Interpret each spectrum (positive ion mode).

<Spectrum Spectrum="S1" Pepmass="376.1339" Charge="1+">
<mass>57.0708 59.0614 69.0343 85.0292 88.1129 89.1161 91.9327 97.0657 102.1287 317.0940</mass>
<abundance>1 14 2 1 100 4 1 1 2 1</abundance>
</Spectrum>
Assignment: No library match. Tentative formulas, best first: C18H22N3O4S+ (83% of fragment height); C14H22N3O9+ (83% of fragment height). If right, neutral C18H21N3O4S, [M+H]+. Assuming C18H22N3O4S+: peaks explained: 88.1129 C5H14N+, 59.0614 C2H7N2+. tR 119 s.

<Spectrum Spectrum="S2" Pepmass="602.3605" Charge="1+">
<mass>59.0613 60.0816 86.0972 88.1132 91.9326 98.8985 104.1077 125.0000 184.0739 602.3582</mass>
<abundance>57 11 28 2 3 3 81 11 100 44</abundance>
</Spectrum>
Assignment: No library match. Formula: undetermined. Low-mass fragments fit 104.1077 C5H14NO+, 86.0972 C5H12N+, 60.0816 C3H10N+, 59.0613 C2H7N2+. Possible markers: 104.1077 (choline). tR 172 s.

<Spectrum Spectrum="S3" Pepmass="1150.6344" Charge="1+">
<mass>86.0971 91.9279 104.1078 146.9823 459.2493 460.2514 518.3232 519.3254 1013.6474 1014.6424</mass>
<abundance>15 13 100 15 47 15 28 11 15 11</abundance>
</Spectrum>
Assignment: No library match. Formula: undetermined. Low-mass fragments fit 104.1078 C5H14NO+, 86.0971 C5H12N+. Possible markers: 104.1078 (choline). tR 236 s.

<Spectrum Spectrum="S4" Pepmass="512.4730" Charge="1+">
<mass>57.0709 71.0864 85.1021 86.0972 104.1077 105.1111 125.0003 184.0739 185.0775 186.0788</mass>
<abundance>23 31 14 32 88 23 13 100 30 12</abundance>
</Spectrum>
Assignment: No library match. Formula: undetermined. Low-mass fragments fit 104.1077 C5H14NO+, 86.0972 C5H12N+, 85.1021 C6H13+, 71.0864 C5H11+, 57.0709 C4H9+. Possible markers: 104.1077 (choline). tR 266 s.

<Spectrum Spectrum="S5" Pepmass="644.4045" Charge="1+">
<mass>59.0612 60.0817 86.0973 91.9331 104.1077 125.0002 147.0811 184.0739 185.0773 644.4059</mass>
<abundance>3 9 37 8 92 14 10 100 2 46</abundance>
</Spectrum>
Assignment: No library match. Formula: undetermined. Low-mass fragments fit 104.1077 C5H14NO+, 86.0973 C5H12N+, 60.0817 C3H10N+. Possible markers: 104.1077 (choline). tR 290 s.

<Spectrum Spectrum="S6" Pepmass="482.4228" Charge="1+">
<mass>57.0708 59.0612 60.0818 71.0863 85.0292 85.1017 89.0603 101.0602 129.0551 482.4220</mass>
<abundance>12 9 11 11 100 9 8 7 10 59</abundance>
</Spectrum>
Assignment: Ion formula probably C29H56NO4+. Confidence 0.65. tR 381 s.
Fragment ions: 482.4220: C29H56NO4+ precursor; 129.0551: C6H9O3+; 101.0602: C5H9O2+; 85.1017: C6H13+; 85.0292: C4H5O2+; 71.0863: C5H11+; 60.0818: C3H10N+; 57.0708: C4H9+

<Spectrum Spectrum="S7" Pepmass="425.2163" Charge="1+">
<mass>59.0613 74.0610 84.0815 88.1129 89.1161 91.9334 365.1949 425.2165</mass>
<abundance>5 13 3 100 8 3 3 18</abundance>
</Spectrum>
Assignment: Tentatively 6-ethoxy-2,4-dimethylquinoline, CCOc1ccc2nc(C)cc(C)c2c1 (C13H15NO, [2M+Na]+). This ion alone may not settle the call. Confidence 0.51. tR 385 s.
Fragment ions: 88.1129: C5H14N+; 74.0610: C3H8NO+; 59.0613: C2H7N2+

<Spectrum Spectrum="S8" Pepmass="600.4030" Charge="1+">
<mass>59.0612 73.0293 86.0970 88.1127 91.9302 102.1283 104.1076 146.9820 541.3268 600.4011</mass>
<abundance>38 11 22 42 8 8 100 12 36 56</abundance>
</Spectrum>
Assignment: Ion C30H60NNaO7P+, likely [M+Na]+ of C30H60NO7P; structure open. Likely class: Glycerophospholipids. Confidence 0.77. tR 387 s.
Fragment ions: 600.4011: C30H60NNaO7P+ precursor; 541.3268: C27H51NaO7P+; 146.9820: C2H5NaO4P+; 104.1076: C5H14NO+; 102.1283: C6H16N+; 88.1127: C5H14N+; 86.0970: C5H12N+; 73.0293: C3H5O2+

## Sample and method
Source: Homo sapiens
MS platform: Q-Exactive
Preparation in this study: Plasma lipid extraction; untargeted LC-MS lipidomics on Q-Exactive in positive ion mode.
Method: positive mode LC-MS, Q-Exactive
Clinical group: normal control
Material: plasma
Dataset: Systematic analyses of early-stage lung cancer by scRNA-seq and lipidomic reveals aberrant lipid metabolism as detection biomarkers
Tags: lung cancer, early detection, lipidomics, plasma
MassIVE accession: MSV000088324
